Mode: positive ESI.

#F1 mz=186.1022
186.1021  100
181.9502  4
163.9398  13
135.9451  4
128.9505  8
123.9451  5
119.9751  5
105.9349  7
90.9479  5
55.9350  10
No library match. No formula scored well. Eluted at 1.5 min.

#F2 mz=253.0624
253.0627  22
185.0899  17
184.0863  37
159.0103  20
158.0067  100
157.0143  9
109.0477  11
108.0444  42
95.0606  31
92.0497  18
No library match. No formula scored well. By mass alone: 108.0444 C6H6NO+, 95.0606 C5H7N2+, 92.0497 C6H6N+. Eluted at 1.5 min.

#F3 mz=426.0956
252.0598  5
251.0679  15
250.0637  100 <C11H12N3O2S+>
184.0865  15 <C11H10N3+>
157.0145  4
157.0066  4 <C5H5N2O2S+>
156.0109  44 <C6H6NO2S+>
108.0444  8 <C6H6NO+>
95.0605  7 <C5H7N2+>
92.0497  5 <C6H6N+>
[M+H]+ of C17H19N3O8S; best candidate, uncertain: Nc1ccc(S(=O)(=O)N(c2ccccn2)C2OC(C(=O)O)C(O)C(O)C2O)cc1. Confidence 0.53. Eluted at 2.0 min.
Ranked candidates for C17H19N3O8S [M+H]+: Nc1ccc(S(=O)(=O)N(c2ccccn2)C2OC(C(=O)O)C(O)C(O)C2O)cc1 (0.53); O=C(O)C1OC(Nc2ccc(S(=O)(=O)Nc3ccccn3)cc2)C(O)C(O)C1O (0.06); other (0.41)

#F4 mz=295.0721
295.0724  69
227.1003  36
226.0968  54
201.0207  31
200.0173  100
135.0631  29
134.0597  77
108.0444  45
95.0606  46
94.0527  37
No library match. No formula scored well. By mass alone: 108.0444 C6H6NO+, 95.0606 C5H7N2+. Eluted at 2.4 min.

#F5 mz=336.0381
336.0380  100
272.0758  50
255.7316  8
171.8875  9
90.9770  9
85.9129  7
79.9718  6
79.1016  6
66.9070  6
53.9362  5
Likely inorganic or metal-containing ion. Confidence 0.65. Eluted at 2.4 min.

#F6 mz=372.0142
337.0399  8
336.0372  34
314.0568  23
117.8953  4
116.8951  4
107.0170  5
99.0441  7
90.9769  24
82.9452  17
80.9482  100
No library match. No formula scored well. Losses from the precursor: HCl to 336.0372. By mass alone: 99.0441 C5H7O2+. Eluted at 2.4 min.

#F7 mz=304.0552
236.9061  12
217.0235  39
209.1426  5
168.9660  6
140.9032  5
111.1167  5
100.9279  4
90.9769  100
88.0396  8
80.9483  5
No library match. No formula scored well. By mass alone: 88.0396 C3H6NO2+. Eluted at 2.4 min.

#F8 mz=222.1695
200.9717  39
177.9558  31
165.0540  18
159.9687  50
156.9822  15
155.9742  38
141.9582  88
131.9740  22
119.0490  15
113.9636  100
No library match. No formula scored well. Eluted at 3.0 min.

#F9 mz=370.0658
187.0251  10
186.0214  100 <C7H8NO3S+>
185.0517  7
154.0493  7
140.0658  5
139.0624  42 <C7H9NO2+•>
138.0545  7 <C7H8NO2+>
124.0392  5 <C6H6NO2+>
121.0521  23 <C7H7NO+•>
59.0497  9 <C3H7O+>
[M+H]+ of C15H13F2N3O4S; best candidate, uncertain: COc1c(CS(=O)c2nc3ccc(OC(F)F)cc3[nH]2)[nH]ccc1=O. Likely class: Benzimidazoles. Confidence 0.61. Eluted at 3.1 min.
Ranked candidates for C15H13F2N3O4S [M+H]+: COc1c(CS(=O)c2nc3ccc(OC(F)F)cc3[nH]2)[nH]ccc1=O (0.61); COc1ccnc(CS(=O)c2nc3ccc(OC(F)F)cc3[nH]2)c1O (in silico) (0.04); other (0.35)

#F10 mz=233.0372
233.0372  17 <C11H9N2O2S+ (precursor)>
205.1215  3
175.0323  5 <C9H7N2S+>
170.0787  14
169.0755  100 <C11H9N2+>
168.0677  13 <C11H8N2+•>
164.9200  5
157.0755  5 <C10H9N2+>
156.0677  6
96.9219  10
Likely formula C11H8N2O2S ([M+H]+, ion C11H9N2O2S+). Confidence 0.87. Eluted at 3.7 min.
Ranked candidates for C11H8N2O2S [M+H]+: 10H-pyrido[3,2-b][1,4]benzothiazine 5,5-dioxide, O=S1(=O)c2ccccc2Nc2ncccc21 (0.17); O=S1(=O)c2ccccc2N=C2C=CC=CN21 (in silico) (0.07); pyrido[2,1-c][1,2,4]benzothiadiazine 5,5-dioxide, O=S1(=O)N=C2C=CC=CN2c2ccccc21 (0.03); other (0.73)

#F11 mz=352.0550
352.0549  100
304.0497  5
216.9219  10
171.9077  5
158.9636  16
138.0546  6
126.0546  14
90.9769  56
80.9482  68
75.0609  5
Likely inorganic or metal-containing ion. Confidence 0.80. Eluted at 3.8 min.

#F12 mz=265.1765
224.2366  76
207.2103  100
207.1234  56 <C10H15N4O+>
206.1395  81 <C10H16N5+>
151.1478  61
137.1322  88
123.1169  70
109.1014  65 <C8H13+>
95.0857  90 <C7H11+>
59.0610  96 <C2H7N2+>
Best ion formula, uncertain: C12H21N6O+. This ion alone may not settle the call. Confidence 0.56. Eluted at 8.3 min.

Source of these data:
Source: Homo sapiens
MS platform: Q Exactive
Study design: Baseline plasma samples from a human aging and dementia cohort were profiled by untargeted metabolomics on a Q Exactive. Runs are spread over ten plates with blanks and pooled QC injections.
Run details: material: blood plasma
Project: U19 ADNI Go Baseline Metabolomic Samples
Tags: plasma
